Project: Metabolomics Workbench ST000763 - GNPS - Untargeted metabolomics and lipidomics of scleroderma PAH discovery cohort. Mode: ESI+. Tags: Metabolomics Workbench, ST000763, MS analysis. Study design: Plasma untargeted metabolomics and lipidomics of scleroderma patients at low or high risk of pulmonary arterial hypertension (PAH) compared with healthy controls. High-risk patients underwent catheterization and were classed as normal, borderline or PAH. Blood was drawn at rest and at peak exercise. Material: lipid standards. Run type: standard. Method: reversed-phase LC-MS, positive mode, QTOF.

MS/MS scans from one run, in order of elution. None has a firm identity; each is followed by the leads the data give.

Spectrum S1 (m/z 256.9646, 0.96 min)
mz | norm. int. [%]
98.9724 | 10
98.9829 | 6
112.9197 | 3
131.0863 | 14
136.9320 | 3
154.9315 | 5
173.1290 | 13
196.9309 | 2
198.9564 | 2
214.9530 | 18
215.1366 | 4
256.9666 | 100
Reads as inorganic or metal-containing ion. (p = 0.80)

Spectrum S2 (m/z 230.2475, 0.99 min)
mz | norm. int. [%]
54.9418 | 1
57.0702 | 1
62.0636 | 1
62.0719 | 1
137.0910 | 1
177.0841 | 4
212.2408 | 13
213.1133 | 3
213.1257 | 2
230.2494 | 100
Ion formula probably C14H32NO+.

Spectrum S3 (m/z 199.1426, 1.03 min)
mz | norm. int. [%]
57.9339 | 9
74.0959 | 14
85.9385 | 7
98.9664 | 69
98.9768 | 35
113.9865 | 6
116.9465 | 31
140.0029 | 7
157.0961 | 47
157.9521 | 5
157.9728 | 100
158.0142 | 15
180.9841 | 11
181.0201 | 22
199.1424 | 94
Mass differences fit C3H6 to 157.0961. Small ions: 74.0959 C4H12N+. No formula scored well. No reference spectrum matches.

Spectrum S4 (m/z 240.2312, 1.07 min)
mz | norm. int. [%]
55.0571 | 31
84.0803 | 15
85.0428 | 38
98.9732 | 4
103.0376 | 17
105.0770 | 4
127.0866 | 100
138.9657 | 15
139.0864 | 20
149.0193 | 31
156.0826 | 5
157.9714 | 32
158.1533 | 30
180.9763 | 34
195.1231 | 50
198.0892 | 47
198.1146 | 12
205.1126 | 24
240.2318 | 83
Ion formula probably C15H30NO+. The call may need more than this one scan.

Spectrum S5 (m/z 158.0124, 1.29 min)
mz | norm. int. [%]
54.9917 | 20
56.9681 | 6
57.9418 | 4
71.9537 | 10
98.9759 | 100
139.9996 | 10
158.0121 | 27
Reads as inorganic or metal-containing ion. (p = 0.80)

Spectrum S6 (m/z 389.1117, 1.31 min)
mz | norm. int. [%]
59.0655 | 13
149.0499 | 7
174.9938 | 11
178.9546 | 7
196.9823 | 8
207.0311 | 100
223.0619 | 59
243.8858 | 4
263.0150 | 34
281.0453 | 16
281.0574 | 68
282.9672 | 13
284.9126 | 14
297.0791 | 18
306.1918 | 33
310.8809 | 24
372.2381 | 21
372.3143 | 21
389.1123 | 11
Reads as siloxane background ion. This scan alone may not settle the call. (p = 0.93)

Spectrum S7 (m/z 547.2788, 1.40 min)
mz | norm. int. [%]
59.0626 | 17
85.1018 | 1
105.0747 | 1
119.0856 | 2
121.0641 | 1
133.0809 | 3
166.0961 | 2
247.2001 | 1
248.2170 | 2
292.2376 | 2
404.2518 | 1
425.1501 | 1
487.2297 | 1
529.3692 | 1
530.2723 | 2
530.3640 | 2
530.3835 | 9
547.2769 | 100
Small ions: 119.0856 C9H11+, 85.1018 C6H13+. No formula scored well. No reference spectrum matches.

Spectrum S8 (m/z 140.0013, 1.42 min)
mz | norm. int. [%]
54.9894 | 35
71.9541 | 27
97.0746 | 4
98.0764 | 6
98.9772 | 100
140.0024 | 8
Reads as inorganic or metal-containing ion. (p = 0.80)

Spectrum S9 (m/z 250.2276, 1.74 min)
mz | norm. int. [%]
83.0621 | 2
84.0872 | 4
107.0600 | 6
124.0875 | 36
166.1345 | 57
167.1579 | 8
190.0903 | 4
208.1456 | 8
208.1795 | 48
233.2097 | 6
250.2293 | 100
Likely formula C15H27N3 ([M+H]+, ion C15H28N3+). (p = 0.85).
Annotated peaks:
- 107.0600 = C6H7N2+ (C9H21N lost)
- 124.0875 = C6H10N3+ (C9H18 lost)
- 166.1345 = C9H16N3+ (C6H12 lost)
- 208.1795 = C12H22N3+ (C3H6 lost)
- 250.2293 = precursor

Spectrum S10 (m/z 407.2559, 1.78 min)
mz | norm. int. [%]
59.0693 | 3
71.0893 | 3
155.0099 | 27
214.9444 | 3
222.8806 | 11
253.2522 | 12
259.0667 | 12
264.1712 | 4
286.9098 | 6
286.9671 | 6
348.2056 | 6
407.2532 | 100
Ion formula probably C20H40O6P+. Likely class: Glycerophospholipids. (p = 0.63).
Annotated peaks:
- 155.0099 = C3H8O5P+
- 253.2522 = C17H33O+ (C3H7O5P lost)
- 407.2532 = precursor
Structure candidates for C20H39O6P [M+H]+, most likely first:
- 0.46 CCCCCCCCCCCCCCCCC(=O)OCC1COP(=O)(O)O1
- 0.54 not listed

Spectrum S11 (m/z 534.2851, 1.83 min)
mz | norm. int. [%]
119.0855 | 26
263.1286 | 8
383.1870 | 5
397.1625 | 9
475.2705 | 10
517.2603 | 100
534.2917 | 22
Mass differences fit NH3 to 517.2603. Small ions: 119.0855 C9H11+. Ranked ion formulas (unconfirmed): C24H44N3O8S+ 0.29. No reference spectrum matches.

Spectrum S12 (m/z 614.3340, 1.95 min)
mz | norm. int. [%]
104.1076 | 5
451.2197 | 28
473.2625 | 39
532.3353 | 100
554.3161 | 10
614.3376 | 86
Mass differences fit C2H4O2 to 554.3161. Small ions: 104.1076 C5H14NO+. No formula scored well. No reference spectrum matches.

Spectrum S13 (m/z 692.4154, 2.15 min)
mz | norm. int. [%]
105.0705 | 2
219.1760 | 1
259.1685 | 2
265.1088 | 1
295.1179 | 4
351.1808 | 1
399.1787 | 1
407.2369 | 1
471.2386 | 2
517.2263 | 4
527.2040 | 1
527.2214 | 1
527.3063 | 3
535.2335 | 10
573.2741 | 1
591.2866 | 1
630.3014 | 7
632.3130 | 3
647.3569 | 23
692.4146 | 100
Mass differences fit C2H7N to 647.3569. Small ions: 105.0705 C8H9+. No formula scored well. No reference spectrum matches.

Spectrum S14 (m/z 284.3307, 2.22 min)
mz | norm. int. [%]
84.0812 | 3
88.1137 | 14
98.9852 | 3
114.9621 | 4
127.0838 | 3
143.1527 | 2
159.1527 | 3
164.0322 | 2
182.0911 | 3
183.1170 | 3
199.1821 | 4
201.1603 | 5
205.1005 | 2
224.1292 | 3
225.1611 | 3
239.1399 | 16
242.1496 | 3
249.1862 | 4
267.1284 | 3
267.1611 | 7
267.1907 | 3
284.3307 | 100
Ion formula probably C19H42N+.

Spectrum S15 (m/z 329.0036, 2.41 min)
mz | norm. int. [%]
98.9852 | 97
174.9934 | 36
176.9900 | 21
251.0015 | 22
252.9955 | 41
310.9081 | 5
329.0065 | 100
No formula scored well. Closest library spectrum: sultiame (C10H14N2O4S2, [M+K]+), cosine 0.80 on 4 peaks; too weak to name it.

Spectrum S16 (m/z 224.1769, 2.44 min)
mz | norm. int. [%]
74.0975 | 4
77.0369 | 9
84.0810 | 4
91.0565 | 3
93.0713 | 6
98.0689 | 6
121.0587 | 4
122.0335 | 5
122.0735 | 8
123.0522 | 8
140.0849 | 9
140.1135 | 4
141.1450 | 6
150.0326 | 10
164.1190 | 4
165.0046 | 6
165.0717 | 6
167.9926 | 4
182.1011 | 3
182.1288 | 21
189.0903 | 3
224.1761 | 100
Small ions: 84.0810 C5H10N+, 74.0975 C4H12N+. No formula scored well. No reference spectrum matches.

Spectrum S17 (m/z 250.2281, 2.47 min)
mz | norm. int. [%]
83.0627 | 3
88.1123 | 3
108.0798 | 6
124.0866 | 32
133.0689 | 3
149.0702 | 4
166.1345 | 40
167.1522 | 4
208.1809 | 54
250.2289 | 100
Likely formula C15H27N3 ([M+H]+, ion C15H28N3+). (p = 0.86).
Annotated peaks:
- 88.1123 = C5H14N+ (C10H14N2 lost)
- 108.0798 = C7H10N+ (C8H18N2 lost)
- 124.0866 = C6H10N3+ (C9H18 lost)
- 166.1345 = C9H16N3+ (C6H12 lost)
- 208.1809 = C12H22N3+ (C3H6 lost)
- 250.2289 = precursor

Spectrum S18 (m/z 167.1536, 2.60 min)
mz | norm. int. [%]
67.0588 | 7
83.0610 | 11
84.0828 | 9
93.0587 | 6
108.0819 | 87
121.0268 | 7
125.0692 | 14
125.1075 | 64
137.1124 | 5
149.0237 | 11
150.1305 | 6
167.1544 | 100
Mass differences fit C3H6 to 125.1075. Ranked ion formulas (unconfirmed): C10H19N2+ 0.77. If right, neutral C10H18N2, [M+H]+. If C10H19N2+: fragment formulas: 125.1075 C7H13N2+, 108.0819 C7H10N+, 83.0610 C4H7N2+. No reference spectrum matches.

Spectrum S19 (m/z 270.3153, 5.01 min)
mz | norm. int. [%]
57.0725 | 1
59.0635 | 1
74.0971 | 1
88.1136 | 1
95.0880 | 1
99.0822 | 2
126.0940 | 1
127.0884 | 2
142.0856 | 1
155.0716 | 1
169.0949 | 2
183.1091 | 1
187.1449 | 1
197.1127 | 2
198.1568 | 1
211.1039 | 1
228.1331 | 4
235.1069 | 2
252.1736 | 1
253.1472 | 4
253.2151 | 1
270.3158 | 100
Ion formula probably C18H40N+.

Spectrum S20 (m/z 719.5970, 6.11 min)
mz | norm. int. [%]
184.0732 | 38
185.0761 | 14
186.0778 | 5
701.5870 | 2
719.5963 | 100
A weak lead: SM 35:1;O2, C40H81N2O6P, [M+H]+. The selected precursor is its M+2 isotope peak. (p = 0.54)

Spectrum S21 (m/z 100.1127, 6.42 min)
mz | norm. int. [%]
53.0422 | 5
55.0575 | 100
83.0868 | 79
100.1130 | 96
Ion formula C6H14N+; adduct and structure open.

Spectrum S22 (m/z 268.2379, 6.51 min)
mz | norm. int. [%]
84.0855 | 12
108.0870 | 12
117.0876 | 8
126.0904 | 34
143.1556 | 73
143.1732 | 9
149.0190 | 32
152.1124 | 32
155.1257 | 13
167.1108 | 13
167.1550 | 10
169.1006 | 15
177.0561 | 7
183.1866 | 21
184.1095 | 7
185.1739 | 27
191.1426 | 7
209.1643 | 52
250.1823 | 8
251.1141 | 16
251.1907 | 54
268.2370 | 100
Mass differences fit C3H9N to 209.1643. Small ions: 167.1550 C10H19N2+. No formula scored well. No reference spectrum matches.
